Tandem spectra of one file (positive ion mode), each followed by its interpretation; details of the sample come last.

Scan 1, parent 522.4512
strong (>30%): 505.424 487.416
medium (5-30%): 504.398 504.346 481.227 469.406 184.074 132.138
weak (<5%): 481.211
Neutral losses: NH3 to 505.424. Ranked ion formulas (unconfirmed): C32H60NO4+, score 0.89. Assuming C32H60NO4+: peaks explained: 505.424 C32H57O4+, 487.416 C32H55O3+, 469.406 C32H53O2+. Elutes at 3.2 min.

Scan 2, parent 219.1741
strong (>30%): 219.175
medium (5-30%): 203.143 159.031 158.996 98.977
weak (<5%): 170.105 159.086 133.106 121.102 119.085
Fragments with one fitting formula: 121.102 C9H13+, 119.085 C9H11+. Elutes at 3.2 min.

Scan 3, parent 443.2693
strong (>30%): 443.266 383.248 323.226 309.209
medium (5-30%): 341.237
Neutral losses: C2H4O2 to 383.248. Ranked ion formulas (unconfirmed): C21H39N4O4S+, score 0.09. Elutes at 3.2 min.

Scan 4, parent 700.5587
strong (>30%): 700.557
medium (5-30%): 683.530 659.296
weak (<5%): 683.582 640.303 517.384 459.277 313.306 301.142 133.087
Ion formula probably C36H78NO11+. Elutes at 3.2 min.

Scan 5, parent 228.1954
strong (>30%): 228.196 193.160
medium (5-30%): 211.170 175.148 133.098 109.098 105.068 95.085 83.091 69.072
The ion is C13H26NO2+. A better scan would help confirm this. Elutes at 3.3 min.

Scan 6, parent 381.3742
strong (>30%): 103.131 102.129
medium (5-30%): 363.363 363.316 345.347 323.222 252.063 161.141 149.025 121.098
Ion formula probably C25H49O2+. Elutes at 3.3 min.

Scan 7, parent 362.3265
strong (>30%): 345.297 327.290 [C20H39O3+]
medium (5-30%): 362.323 [C20H44NO4+ (precursor)] 253.253 [C17H33O+]
weak (<5%): 271.261
A weak lead: MG 17:0, C20H40O4, [M+NH4]+. This ion alone may not settle the call. Estimated probability 0.52. Elutes at 3.3 min.

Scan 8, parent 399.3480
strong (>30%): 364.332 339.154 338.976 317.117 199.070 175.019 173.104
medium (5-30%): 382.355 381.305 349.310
Ion formula probably C24H47O4+. Elutes at 3.3 min.

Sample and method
Organism or sample type: Homo sapiens
Study design: Plasma from bariatric weight loss clinic patients with different glycemic status (normoglycemic, pre-diabetic, diabetic) and with or without neuropathy was profiled by untargeted metabolomics. The design allows comparing glycemic groups and neuropathy status.
Method: reversed-phase LC-MS positive mode QTOF
Clinical group: diabetic
Material: plasma
Neuropathy: present
Data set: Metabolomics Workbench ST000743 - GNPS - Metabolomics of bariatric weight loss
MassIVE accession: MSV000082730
